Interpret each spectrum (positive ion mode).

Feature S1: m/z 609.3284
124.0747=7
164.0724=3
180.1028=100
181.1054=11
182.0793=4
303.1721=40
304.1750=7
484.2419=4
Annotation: Likely formula C33H44N4O7 ([M+H]+, ion C33H45N4O7+). Retention time: 266 s.
Possible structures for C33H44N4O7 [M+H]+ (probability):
CCC1=C(C)C(Cc2[nH]c(Cc3[nH]c(CC4NC(=O)C(C)=C4CCO)c(C)c3CCC(=O)O)c(CCC(=O)O)c2C)NC1=O: 0.30
CC=C1C(=O)NC(Cc2[nH]c(Cc3[nH]c(=CC4NC(=O)C(C)C4CC)c(=CO)c3CCC(=O)O)c(CCC(=O)O)c2C)C1C: 0.04
CCC1C(=O)NC(Cc2[nH]c(Cc3[nH]c(C=C4NC(=O)C(C)C4CC)c(C)c3CCC(=O)O)c(CCC(=O)O)c2C)C1=CO: 0.04
none of these: 0.62
Annotated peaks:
180.1028: C10H14NO2+
303.1721: C17H23N2O3+

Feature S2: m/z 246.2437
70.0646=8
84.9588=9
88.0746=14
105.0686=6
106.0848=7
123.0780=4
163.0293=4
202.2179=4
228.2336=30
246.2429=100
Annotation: Composition C14H32NO2+; not identified further. A better scan would help confirm this. Retention time: 269 s.

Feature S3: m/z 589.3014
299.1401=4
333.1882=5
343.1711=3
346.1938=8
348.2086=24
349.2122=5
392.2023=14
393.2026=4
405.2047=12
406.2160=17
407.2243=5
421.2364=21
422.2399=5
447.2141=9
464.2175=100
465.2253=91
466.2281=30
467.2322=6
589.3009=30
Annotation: Likely formula C33H40N4O6 ([M+H]+, ion C33H41N4O6+). Likely class: Tetrapyrroles and derivatives. Retention time: 275 s.
Possible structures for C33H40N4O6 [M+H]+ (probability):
CC=C1C(=CC2=NC(=Cc3[nH]c(CC4NC(=O)C(CC)=C4C)c(C)c3CCC(=O)O)C(CCC(=O)O)=C2C)NC(=O)C1C (in silico): 0.13
none of these: 0.87
Annotated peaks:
348.2086: C22H26N3O+
392.2023: C28H26NO+ (loss of C5H15N3O5)
393.2026: C20H29N2O6+ (loss of C13H12N2)
406.2160: C29H28NO+ (loss of C4H13N3O5)
464.2175: C26H30N3O5+ (loss of C7H11NO)
465.2253: C28H33O6+ (loss of C5H8N4)
589.3009: C33H41N4O6+ precursor

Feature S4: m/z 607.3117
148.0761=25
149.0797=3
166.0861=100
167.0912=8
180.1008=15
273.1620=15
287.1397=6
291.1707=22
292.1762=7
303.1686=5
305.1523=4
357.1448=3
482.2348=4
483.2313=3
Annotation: Likely formula C33H42N4O7 ([M+H]+, ion C33H43N4O7+). Likely class: Tetrapyrroles and derivatives. Retention time: 284 s.
Annotated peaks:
148.0761: C9H10NO+
166.0861: C9H12NO2+
180.1008: C8H12N4O+•
287.1397: C16H19N2O3+
291.1707: C16H23N2O3+
482.2348: C31H32NO4+ (loss of C2H11N3O3)

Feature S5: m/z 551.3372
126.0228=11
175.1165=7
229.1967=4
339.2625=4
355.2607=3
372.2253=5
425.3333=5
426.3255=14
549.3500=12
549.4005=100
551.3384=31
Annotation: Composition C26H51N2O8S+; not identified further. A better scan would help confirm this. Some main peaks are unassigned, so the spectrum may be mixed. Retention time: 285 s.

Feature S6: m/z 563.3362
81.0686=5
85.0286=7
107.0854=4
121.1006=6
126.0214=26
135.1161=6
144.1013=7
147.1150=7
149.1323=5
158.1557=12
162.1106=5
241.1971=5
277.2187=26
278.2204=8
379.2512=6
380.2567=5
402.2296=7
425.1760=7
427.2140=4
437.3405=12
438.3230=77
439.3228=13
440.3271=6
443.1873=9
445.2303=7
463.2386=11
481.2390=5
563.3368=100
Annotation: Likely formula C27H50N2O8S ([M+H]+, ion C27H51N2O8S+). Retention time: 291 s.
Possible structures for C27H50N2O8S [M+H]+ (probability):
C[N+](C)(C)CC(CC(=O)[O-])OC(=O)CCCCCCCC=CCCCCCCCC(=O)NCCS(=O)(=O)O (in silico): 0.22
none of these: 0.78
Annotated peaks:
85.0286: C4H5O2+
107.0854: C8H11+
121.1006: C9H13+
135.1161: C10H15+
144.1013: C7H14NO2+
149.1323: C11H17+
277.2187: C15H33O2S+
379.2512: C19H39O5S+ (loss of C8H12N2O3)
402.2296: C20H36NO5S+ (loss of C7H15NO3)
427.2140: C17H35N2O8S+ (loss of C10H16)
463.2386: C22H39O8S+ (loss of C5H12N2)
563.3368: C27H51N2O8S+ precursor

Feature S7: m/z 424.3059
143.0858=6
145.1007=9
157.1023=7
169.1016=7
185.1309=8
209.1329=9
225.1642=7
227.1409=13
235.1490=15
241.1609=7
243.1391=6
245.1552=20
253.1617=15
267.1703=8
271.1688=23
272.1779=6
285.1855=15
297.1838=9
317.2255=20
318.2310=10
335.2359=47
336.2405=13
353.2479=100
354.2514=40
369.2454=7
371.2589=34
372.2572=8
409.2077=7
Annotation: [M+NH4]+ of C24H38O5; best candidate, uncertain: 7-Ketodeoxycholic acid, CC(CCC(=O)O)C1CCC2C3C(=O)CC4CC(O)CCC4(C)C3CC(O)C12C. Likely class: Steroids and steroid derivatives. Retention time: 292 s.
Possible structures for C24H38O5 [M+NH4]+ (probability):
7-Ketodeoxycholic acid, CC(CCC(=O)O)C1CCC2C3C(=O)CC4CC(O)CCC4(C)C3CC(O)C12C: 0.65
none of these: 0.35
Annotated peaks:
143.0858: C11H11+
145.1007: C11H13+
157.1023: C12H13+
169.1016: C13H13+
209.1329: C16H17+
225.1642: C17H21+ (loss of C7H21NO5)
335.2359: C24H31O+ (loss of H11NO4)
353.2479: C24H33O2+ (loss of H9NO3)
371.2589: C24H35O3+ (loss of 2 H2O + NH3)

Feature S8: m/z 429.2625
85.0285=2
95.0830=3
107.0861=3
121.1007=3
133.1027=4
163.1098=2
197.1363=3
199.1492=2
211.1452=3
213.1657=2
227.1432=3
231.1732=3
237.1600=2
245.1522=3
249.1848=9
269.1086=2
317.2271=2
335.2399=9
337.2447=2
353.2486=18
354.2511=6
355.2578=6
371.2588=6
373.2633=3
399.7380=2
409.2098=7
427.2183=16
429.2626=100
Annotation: [M+Na]+ of C24H38O5; best candidate, uncertain: 7-Ketodeoxycholic acid, CC(CCC(=O)O)C1CCC2C3C(=O)CC4CC(O)CCC4(C)C3CC(O)C12C. Retention time: 293 s.

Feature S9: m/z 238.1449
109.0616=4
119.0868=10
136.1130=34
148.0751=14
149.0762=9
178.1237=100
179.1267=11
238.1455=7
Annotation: Likely formula C13H19NO3 ([M+H]+, ion C13H20NO3+). Retention time: 295 s.
Annotated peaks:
136.1130: C9H14N+ (loss of C4H6O3)
148.0751: C9H10NO+ (loss of C4H10O2)
178.1237: C11H16NO+ (loss of C2H4O2)
238.1455: C13H20NO3+ precursor

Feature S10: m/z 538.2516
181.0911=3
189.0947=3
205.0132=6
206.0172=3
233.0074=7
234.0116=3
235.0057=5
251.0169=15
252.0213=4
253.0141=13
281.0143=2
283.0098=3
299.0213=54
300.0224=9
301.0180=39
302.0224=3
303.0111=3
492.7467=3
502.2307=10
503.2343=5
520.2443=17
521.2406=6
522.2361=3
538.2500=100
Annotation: Tentative composition C30H34F2N3O4+. A better scan would help confirm this. Retention time: 301 s.
Possible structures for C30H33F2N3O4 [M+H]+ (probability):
CC(C)(O)c1ccc(CN2CCC(c3ccc4ncc(C5CCC(=O)NC5=O)cc4c3F)C(C)(O)C2)cc1F: 0.17
Cc1cccc(C(F)F)c1Oc1ccc(C(C)(C)O)cc1-c1cn(C)c(=O)c2[nH]c(C(=O)NC(C)(C)C)cc12: 0.04
none of these: 0.79
Annotated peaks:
502.2307: C30H30F2N3O2+ (loss of 2 H2O)
520.2443: C30H32F2N3O3+ (loss of H2O)
538.2500: C30H34F2N3O4+ precursor

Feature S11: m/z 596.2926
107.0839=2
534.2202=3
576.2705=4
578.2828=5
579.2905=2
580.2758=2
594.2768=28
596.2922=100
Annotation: Losses from the precursor: H2O to 578.2828. Candidate ion formulas, none certain: C30H43N3NaO8+, score 0.09. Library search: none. Retention time: 304 s.

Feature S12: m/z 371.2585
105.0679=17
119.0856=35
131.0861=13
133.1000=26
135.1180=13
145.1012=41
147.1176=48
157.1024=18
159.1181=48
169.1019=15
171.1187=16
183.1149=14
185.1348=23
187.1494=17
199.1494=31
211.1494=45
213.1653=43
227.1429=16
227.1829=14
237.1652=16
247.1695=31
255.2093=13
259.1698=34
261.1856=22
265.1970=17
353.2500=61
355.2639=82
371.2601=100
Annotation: Composition C24H35O3+; not identified further. Likely class: Steroids and steroid derivatives. Retention time: 309 s.
Annotated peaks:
119.0856: C9H11+
131.0861: C10H11+
135.1180: C10H15+
145.1012: C11H13+
147.1176: C11H15+
157.1024: C12H13+
169.1019: C13H13+
187.1494: C14H19+ (loss of C10H16O3)
199.1494: C15H19+ (loss of C9H16O3)
211.1494: C16H19+ (loss of C8H16O3)
213.1653: C16H21+ (loss of C8H14O3)
227.1429: C16H19O+ (loss of C8H16O2)
237.1652: C18H21+ (loss of C6H14O3)
247.1695: C16H23O2+ (loss of C8H12O)
259.1698: C17H23O2+ (loss of C7H12O)
261.1856: C17H25O2+ (loss of C7H10O)
265.1970: C20H25+ (loss of C4H10O3)
353.2500: C24H33O2+ (loss of H2O)
371.2601: C24H35O3+ precursor

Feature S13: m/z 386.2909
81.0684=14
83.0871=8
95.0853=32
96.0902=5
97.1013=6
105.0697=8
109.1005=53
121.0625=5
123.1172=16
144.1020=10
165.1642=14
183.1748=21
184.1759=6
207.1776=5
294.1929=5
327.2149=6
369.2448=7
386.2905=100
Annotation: Likely formula C21H39NO5 ([M+H]+, ion C21H40NO5+). Retention time: 317 s.
Annotated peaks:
95.0853: C7H11+
97.1013: C7H13+
105.0697: C8H9+
109.1005: C8H13+
123.1172: C9H15+
144.1020: C7H14NO2+
165.1642: C12H21+
183.1748: C12H23O+
386.2905: C21H40NO5+ precursor

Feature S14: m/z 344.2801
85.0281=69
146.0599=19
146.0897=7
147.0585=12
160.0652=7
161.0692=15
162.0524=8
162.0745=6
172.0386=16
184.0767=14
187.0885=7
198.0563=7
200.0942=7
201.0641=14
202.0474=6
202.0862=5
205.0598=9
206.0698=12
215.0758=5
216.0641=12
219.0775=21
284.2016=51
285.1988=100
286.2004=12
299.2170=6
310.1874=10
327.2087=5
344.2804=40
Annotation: Tentative composition C19H38NO4+. Some main peaks are unassigned, so the spectrum may be mixed. Retention time: 319 s.

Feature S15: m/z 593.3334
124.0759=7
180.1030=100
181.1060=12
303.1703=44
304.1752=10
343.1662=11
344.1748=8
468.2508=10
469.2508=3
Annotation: [M+H]+ of C33H44N4O6; best candidate, uncertain: Urobilinogen, CCC1=C(C)C(Cc2[nH]c(Cc3[nH]c(CC4NC(=O)C(C)=C4CC)c(C)c3CCC(=O)O)c(CCC(=O)O)c2C)NC1=O. Likely class: Tetrapyrroles and derivatives. Retention time: 322 s.
Possible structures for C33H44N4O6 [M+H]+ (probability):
Urobilinogen, CCC1=C(C)C(Cc2[nH]c(Cc3[nH]c(CC4NC(=O)C(C)=C4CC)c(C)c3CCC(=O)O)c(CCC(=O)O)c2C)NC1=O: 0.65
CCC1=C(C)C(Cc2[nH]c(Cc3[nH]c(CC4NC(=O)C(CC)=C4C)c(C)c3CCC(=O)O)c(CCC(=O)O)c2C)NC1=O: 0.06
none of these: 0.29
Annotated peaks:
124.0759: C7H10NO+
180.1030: C10H14NO2+
303.1703: C17H23N2O3+
343.1662: C19H23N2O4+
344.1748: C22H22N3O+
468.2508: C26H34N3O5+ (loss of C7H11NO)

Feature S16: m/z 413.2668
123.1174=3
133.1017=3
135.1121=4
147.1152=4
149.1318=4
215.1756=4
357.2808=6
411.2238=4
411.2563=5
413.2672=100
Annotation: Tentative composition C24H38NaO4+. Retention time: 327 s.
Annotated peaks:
123.1174: C9H15+
133.1017: C10H13+
149.1318: C11H17+
413.2672: C24H38NaO4+ precursor

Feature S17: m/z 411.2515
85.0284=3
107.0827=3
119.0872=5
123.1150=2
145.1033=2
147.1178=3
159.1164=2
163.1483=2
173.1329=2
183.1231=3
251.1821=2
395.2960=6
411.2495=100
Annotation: Tentative composition C24H36NaO4+. Retention time: 344 s.
Possible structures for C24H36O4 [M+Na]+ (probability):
C=C(C)CCC1(C)C2=CCCC(C)(CC(O)C3=CC(=O)OC3O)C2CCC1C: 0.08
C=C(C)CCCC1(C)CCCC2C1=CCC(C)C2CC(O)C1=CC(=O)OC1O: 0.06
none of these: 0.86
Annotated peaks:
85.0284: C4H5O2+
147.1178: C11H15+
159.1164: C12H15+
163.1483: C12H19+
173.1329: C13H17+
411.2495: C24H36NaO4+ precursor

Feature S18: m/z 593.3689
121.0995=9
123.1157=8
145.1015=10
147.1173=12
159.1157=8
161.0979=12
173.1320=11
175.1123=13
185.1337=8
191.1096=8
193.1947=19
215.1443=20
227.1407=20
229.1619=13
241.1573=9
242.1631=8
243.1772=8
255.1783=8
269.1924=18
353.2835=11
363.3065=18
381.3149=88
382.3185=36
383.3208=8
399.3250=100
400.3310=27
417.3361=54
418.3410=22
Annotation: Likely formula C33H52O9 ([M+H]+, ion C33H53O9+). Retention time: 355 s.
Annotated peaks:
145.1015: C11H13+
147.1173: C11H15+
173.1320: C13H17+
175.1123: C12H15O+
185.1337: C14H17+
193.1947: C14H25+
215.1443: C15H19O+
353.2835: C25H37O+
363.3065: C27H39+
381.3149: C27H41O+
399.3250: C27H43O2+ (loss of C6H10O7)
417.3361: C27H45O3+ (loss of C6H8O6)

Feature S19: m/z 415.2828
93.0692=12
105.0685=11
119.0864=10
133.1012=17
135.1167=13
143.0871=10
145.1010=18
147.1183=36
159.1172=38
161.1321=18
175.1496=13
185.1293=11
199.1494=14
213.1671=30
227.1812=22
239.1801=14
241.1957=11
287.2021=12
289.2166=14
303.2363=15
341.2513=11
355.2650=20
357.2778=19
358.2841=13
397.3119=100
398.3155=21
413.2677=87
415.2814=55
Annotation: Composition C24H40NaO4+; not identified further. Retention time: 363 s.

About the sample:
Organism: Acinonyx jubatus
Instrument: maXis
Data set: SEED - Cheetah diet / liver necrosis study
Tags: cheetah, liver, diet, food, fecal
